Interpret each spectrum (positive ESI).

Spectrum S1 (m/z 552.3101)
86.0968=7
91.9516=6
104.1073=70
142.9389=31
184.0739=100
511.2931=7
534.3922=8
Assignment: Low-mass fragments fit 104.1073 C5H14NO+, 86.0968 C5H12N+. Commonly read as 104.1073 (choline), though other structures fit. The spectrum may be mixed. RT 5.1 min. Energy setting: 27.5.

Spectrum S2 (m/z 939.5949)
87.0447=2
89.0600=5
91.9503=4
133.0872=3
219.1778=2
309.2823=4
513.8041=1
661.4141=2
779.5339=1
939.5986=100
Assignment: Ion formula probably C56H84NaO10+. This ion alone may not settle the call. RT 5.3 min. Energy setting: 27.5.

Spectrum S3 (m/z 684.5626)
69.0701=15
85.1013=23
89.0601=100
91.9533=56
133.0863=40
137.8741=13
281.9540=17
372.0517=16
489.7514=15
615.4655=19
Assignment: Ion formula probably C36H78NO10+. Confidence 0.59. RT 5.7 min. Energy setting: 27.5.
Annotated peaks: 69.0701: C5H9+ | 85.1013: C6H13+
Ranked candidates for C36H74O10 [M+NH4]+: CCCCCCCCCCCCCCCCCCOCCOCCOCCOCCOCCOCCOCCOCCOCCO (43%) | other (57%)

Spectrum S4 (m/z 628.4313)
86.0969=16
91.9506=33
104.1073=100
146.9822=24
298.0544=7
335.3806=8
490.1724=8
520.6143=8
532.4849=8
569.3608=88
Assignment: Probably LPC 24:1, C32H64NO7P, as [M+Na]+. Confidence 0.87. RT 5.9 min. Energy setting: 27.5.
Annotated peaks: 86.0969: C5H12N+ | 104.1073: C5H14NO+ | 146.9822: C2H5NaO4P+ | 569.3608: C29H55NaO7P+

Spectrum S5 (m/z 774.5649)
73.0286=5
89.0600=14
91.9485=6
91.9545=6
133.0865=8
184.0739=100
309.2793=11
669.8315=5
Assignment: Ion formula probably C42H81NO9P+. Likely class: Glycerophospholipids. Confidence 0.71. RT 5.7 min. Energy setting: 27.5.
Annotated peaks: 73.0286: C3H5O2+ | 184.0739: C5H15NO4P+ | 309.2793: C20H37O2+

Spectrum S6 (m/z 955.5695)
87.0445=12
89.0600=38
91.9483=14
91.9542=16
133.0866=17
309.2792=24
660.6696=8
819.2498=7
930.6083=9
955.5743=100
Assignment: [M+K]+ of C56H84O10; best candidate, uncertain: CC(C)(C)c1cc(CCC(=O)OCC(CO)(COC(=O)CCc2cc(C(C)(C)C)c(O)c(C(C)(C)C)c2)COC(=O)CCc2cc(C(C)(C)C)c(O)c(C(C)(C)C)c2)cc(C(C)(C)C)c1O. This ion alone may not settle the call. Confidence 0.64. RT 5.3 min. Energy setting: 27.5.
Annotated peaks: 87.0445: C4H7O2+ | 309.2792: C20H37O2+ | 955.5743: C56H84KO10+ (precursor)

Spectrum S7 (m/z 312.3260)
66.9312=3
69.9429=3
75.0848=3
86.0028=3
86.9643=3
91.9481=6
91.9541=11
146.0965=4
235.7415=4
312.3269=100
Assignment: Ion formula probably C20H42NO+. This scan alone may not settle the call. RT 5.8 min. Energy setting: 27.5.

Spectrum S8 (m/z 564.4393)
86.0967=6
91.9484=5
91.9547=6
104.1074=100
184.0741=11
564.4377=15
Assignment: Likely formula C30H62NO6P ([M+H]+, ion C30H63NO6P+). Likely class: Glycerophospholipids. Confidence 0.93. RT 5.4 min. Energy setting: 27.5.
Annotated peaks: 86.0967: C5H12N+ | 104.1074: C5H14NO+ | 184.0741: C5H15NO4P+ | 564.4377: C30H63NO6P+ (precursor)

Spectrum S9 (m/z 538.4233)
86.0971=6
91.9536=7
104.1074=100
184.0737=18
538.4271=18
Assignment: Likely formula C28H60NO6P ([M+H]+, ion C28H61NO6P+). Likely class: Glycerophospholipids. Confidence 0.86. RT 5.6 min. Energy setting: 27.5.
Annotated peaks: 86.0971: C5H12N+ | 104.1074: C5H14NO+ | 184.0737: C5H15NO4P+ | 538.4271: C28H61NO6P+ (precursor)

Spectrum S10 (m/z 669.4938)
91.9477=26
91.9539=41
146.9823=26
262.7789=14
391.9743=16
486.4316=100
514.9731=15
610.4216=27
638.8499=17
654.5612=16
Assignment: Probably SM 30:1;O2, C35H71N2O6P, as [M+Na]+. Confidence 0.78. RT 5.8 min. Energy setting: 27.5.
Annotated peaks: 146.9823: C2H5NaO4P+ | 610.4216: C32H62NNaO6P+

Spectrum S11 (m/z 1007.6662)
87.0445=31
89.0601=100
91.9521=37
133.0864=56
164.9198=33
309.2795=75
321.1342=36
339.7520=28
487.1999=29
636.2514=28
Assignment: Low-mass fragments fit 89.0601 C4H9O2+, 87.0445 C4H7O2+. Commonly read as 89.0601 (polyethylene glycol unit), though other structures fit. RT 5.0 min. Energy setting: 27.5.

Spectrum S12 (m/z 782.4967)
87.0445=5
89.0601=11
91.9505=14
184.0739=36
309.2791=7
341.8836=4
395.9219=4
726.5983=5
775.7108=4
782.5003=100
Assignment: Low-mass fragments fit 89.0601 C4H9O2+, 87.0445 C4H7O2+. Commonly read as 89.0601 (polyethylene glycol unit), though other structures fit. RT 5.8 min. Energy setting: 27.5.

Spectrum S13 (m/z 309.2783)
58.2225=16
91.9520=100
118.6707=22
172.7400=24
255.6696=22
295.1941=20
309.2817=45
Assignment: Ion formula probably C20H37O2+. May be an in-source fragment. Much of the strong signal is not assigned to this ion. RT 5.7 min. Energy setting: 27.5.

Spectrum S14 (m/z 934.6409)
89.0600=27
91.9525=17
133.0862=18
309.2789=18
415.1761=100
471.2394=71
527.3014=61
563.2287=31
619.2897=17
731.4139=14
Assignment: [M+NH4]+ of C56H84O10; best candidate, uncertain: CC(C)(C)c1cc(CCC(=O)OCC(CO)(COC(=O)CCc2cc(C(C)(C)C)c(O)c(C(C)(C)C)c2)COC(=O)CCc2cc(C(C)(C)C)c(O)c(C(C)(C)C)c2)cc(C(C)(C)C)c1O. Confidence 0.66. RT 5.3 min. Energy setting: 27.5.
Annotated peaks: 309.2789: C20H37O2+ | 415.1761: C23H27O7+ | 471.2394: C27H35O7+ | 527.3014: C31H43O7+
Ranked candidates for C56H84O10 [M+NH4]+: CC(C)(C)c1cc(CCC(=O)OCC(CO)(COC(=O)CCc2cc(C(C)(C)C)c(O)c(C(C)(C)C)c2)COC(=O)CCc2cc(C(C)(C)C)c(O)c(C(C)(C)C)c2)cc(C(C)(C)C)c1O (66%) | other (34%)

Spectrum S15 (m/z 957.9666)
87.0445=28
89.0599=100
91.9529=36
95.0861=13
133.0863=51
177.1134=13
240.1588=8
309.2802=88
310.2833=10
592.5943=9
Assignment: Low-mass fragments fit 95.0861 C7H11+, 89.0599 C4H9O2+, 87.0445 C4H7O2+. Commonly read as 89.0599 (polyethylene glycol unit), though other structures fit. The spectrum may be mixed. RT 5.9 min. Energy setting: 27.5.

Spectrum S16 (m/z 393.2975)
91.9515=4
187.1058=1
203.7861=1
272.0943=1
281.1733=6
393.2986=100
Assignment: Ion formula probably C22H42NaO4+. RT 5.0 min. Energy setting: 27.5.

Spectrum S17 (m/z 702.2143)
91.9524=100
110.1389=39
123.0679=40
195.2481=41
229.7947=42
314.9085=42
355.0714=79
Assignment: Reads as siloxane background ion. This scan alone may not settle the call. Confidence 0.93. RT 4.9 min. Energy setting: 27.5.

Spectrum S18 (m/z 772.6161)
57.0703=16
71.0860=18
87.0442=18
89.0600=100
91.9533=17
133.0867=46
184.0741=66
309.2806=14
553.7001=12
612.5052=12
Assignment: Low-mass fragments fit 89.0600 C4H9O2+, 87.0442 C4H7O2+, 71.0860 C5H11+, 57.0703 C4H9+. Commonly read as 89.0600 (polyethylene glycol unit), though other structures fit. RT 5.5 min. Energy setting: 27.5.

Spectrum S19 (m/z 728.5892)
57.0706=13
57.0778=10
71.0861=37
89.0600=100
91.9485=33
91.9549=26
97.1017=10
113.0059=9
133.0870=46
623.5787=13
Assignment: Likely formula C38H78O11 ([M+NH4]+, ion C38H82NO11+). Confidence 0.78. RT 5.5 min. Energy setting: 27.5.
Annotated peaks: 57.0706: C4H9+ | 71.0861: C5H11+ | 97.1017: C7H13+
Ranked candidates for C38H78O11 [M+NH4]+: CCCCCCCCCCCCCCCCCCOCCOCCOCCOCCOCCOCCOCCOCCOCCOCCO (46%) | CCCCCCCCCCCCCCCCOCCOCCOCCOCCOCCOCCOCCOCCOCCOCCOCC (4%) | other (50%)

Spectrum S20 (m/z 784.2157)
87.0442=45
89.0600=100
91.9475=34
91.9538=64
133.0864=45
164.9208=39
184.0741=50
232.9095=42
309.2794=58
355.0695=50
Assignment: Low-mass fragments fit 89.0600 C4H9O2+, 87.0442 C4H7O2+. Commonly read as 89.0600 (polyethylene glycol unit), though other structures fit. RT 5.1 min. Energy setting: 27.5.

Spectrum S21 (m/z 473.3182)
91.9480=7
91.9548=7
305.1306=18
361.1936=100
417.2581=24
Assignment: Ion formula probably C29H46O3P+. Likely class: Benzene and substituted derivatives. Confidence 0.72. RT 5.1 min. Energy setting: 27.5.
Annotated peaks: 305.1306: C17H22O3P+ | 361.1936: C21H30O3P+ | 417.2581: C25H38O3P+
Ranked candidates for C29H45O3P [M+H]+: CC(C)(C)c1ccc(OP(C)(=O)Oc2ccc(C(C)(C)C)cc2C(C)(C)C)c(C(C)(C)C)c1 (30%) | bis(2,4-ditert-butylphenyl) methyl phosphite, COP(Oc1ccc(C(C)(C)C)cc1C(C)(C)C)Oc1ccc(C(C)(C)C)cc1C(C)(C)C (11%) | Cc1cc(C(C)(C)C)c(OP(O)Oc2ccc(C(C)(C)C)cc2C(C)(C)C)c(C(C)(C)C)c1 (4%) | Cc1cc(C(C)(C)C)cc(C(C)(C)C)c1OP(O)Oc1ccc(C(C)(C)C)cc1C(C)(C)C (3%) | other (52%)

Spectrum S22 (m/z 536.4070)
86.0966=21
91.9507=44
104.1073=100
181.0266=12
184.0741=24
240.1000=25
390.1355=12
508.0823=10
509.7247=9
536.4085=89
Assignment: A weak lead: LPC O-20:1, C28H58NO6P, [M+H]+. Confidence 0.53. RT 5.2 min. Energy setting: 27.5.
Annotated peaks: 86.0966: C5H12N+ | 104.1073: C5H14NO+ | 181.0266: C5H10O5P+ | 184.0741: C5H15NO4P+ | 240.1000: C8H19NO5P+ | 536.4085: C28H59NO6P+ (precursor)

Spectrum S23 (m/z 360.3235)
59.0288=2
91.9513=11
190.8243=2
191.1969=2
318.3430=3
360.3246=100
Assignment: The ion is C22H43NNaO+. This ion alone may not settle the call. RT 5.9 min. Energy setting: 27.5.

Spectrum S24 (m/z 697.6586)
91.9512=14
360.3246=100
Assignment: Probably FA 22:1 amide, C22H43NO, as [2M+Na]+. This ion alone may not settle the call. Confidence 0.90. RT 5.8 min. Energy setting: 27.5.

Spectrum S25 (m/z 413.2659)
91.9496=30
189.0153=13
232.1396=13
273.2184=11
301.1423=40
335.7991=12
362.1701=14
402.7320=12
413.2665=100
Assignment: Tentatively Dioctyl Phthalate, CCCCCCCCOC(=O)c1ccccc1C(=O)OCCCCCCCC or a related isomer (C24H38O4, [M+Na]+). RT 4.9 min. Energy setting: 27.5.

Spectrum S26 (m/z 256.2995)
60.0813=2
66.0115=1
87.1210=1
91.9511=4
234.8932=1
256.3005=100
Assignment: Ion formula probably C17H38N+. RT 5.9 min. Energy setting: 27.5.

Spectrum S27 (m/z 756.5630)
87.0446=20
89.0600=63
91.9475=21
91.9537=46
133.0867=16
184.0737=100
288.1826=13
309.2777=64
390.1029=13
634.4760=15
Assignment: Low-mass fragments fit 89.0600 C4H9O2+, 87.0446 C4H7O2+. Commonly read as 89.0600 (polyethylene glycol unit), though other structures fit. RT 5.8 min. Energy setting: 27.5.

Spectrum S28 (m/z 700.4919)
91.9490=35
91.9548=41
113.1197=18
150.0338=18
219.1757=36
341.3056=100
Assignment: A weak lead: PC 30:3, C38H70NO8P, [M+H]+. This scan alone may not settle the call. Confidence 0.66. RT 5.5 min. Energy setting: 27.5.
Annotated peaks: 219.1757: C15H23O+ | 341.3056: C21H41O3+

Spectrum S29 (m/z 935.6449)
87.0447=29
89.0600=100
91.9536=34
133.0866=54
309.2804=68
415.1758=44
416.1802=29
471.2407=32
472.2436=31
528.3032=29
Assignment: [M+NH4]+ of C56H84O10; best candidate, uncertain: CC(C)(C)c1cc(CCC(=O)OCC(CO)(COC(=O)CCc2cc(C(C)(C)C)c(O)c(C(C)(C)C)c2)COC(=O)CCc2cc(C(C)(C)C)c(O)c(C(C)(C)C)c2)cc(C(C)(C)C)c1O. What was isolated is the M+1 isotope of that ion. Confidence 0.64. The spectrum may be mixed. RT 5.3 min. Energy setting: 27.5.

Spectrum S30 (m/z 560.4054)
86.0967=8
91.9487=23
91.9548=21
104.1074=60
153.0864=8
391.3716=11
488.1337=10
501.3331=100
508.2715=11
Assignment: Probably LPC O-20:0, C28H60NO6P, as [M+Na]+. Confidence 0.73. RT 5.5 min. Energy setting: 27.5.
Annotated peaks: 86.0967: C5H12N+ | 104.1074: C5H14NO+ | 501.3331: C25H51NaO6P+

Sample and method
Species: Mus musculus
Instrument: Thermo Q Exactive Orbitrap
Medium: high-fat diet
Treatment: dimethyl fumarate
Material: blood plasma
Sample: chromatography: Reversed phase; Thermo Acclaim C30 (150 x 2.1mm,3um); sample source: Plasma; diet: HFD
Study: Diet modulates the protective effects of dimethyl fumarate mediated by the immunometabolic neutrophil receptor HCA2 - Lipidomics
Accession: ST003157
